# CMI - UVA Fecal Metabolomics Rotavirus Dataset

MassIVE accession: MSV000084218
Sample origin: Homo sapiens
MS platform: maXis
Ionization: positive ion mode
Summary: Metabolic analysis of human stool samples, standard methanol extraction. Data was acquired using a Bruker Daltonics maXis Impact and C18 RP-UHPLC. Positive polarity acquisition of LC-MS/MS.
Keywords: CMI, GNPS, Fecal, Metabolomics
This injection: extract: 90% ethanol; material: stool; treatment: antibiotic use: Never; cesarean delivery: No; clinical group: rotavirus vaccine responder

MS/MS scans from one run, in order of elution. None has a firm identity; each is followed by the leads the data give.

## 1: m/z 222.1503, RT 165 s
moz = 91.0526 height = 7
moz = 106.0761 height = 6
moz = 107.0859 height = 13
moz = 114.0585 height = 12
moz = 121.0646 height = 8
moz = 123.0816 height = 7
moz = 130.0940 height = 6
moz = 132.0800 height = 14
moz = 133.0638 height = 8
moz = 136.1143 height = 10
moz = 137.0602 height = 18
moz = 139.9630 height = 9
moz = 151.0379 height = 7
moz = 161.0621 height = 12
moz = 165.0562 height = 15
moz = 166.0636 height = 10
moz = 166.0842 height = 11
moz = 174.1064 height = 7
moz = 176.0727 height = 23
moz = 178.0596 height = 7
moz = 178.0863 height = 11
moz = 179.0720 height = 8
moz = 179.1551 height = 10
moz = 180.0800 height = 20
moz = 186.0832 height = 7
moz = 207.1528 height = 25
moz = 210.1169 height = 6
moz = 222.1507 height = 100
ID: Best ion formula, uncertain: C13H20NO2+.

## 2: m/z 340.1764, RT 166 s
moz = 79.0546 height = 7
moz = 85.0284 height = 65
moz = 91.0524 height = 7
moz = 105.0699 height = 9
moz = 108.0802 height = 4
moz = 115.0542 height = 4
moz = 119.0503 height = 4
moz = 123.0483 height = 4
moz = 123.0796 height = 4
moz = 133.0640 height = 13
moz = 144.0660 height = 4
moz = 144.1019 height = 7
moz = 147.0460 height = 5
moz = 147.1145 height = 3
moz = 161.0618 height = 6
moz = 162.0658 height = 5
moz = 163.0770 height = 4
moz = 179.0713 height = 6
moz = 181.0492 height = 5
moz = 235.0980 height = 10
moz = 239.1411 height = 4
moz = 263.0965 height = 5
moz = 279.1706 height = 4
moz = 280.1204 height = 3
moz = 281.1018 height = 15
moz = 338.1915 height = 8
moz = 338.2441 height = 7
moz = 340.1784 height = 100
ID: Likely formula C17H25NO6 ([M+H]+, ion C17H26NO6+). Confidence 0.81.
Fragment ions: 79.0546: C6H7+; 85.0284: C4H5O2+; 105.0699: C8H9+; 108.0802: C7H10N+; 115.0542: C9H7+; 119.0503: C8H7O+; 144.0660: C6H10NO3+; 144.1019: C7H14NO2+; 163.0770: C10H11O2+; 179.0713: C10H11O3+; 235.0980: C13H15O4+; 280.1204: C14H18NO5+; 281.1018: C14H17O6+; 340.1784: precursor

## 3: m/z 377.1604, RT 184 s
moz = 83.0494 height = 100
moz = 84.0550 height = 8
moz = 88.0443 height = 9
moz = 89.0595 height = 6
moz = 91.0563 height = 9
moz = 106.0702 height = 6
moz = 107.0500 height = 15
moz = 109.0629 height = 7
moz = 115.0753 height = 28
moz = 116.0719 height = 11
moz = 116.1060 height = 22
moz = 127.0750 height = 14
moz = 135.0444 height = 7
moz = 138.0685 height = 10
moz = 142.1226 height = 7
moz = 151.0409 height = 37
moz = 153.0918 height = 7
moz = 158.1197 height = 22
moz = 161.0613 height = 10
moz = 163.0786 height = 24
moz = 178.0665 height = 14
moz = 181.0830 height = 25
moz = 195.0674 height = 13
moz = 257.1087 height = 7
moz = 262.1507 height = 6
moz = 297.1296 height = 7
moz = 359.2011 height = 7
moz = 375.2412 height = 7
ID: By mass alone: 116.0719 C5H10NO2+, 107.0500 C7H7O+, 89.0595 C4H9O2+, 83.0494 C5H7O+. No confident formula. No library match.
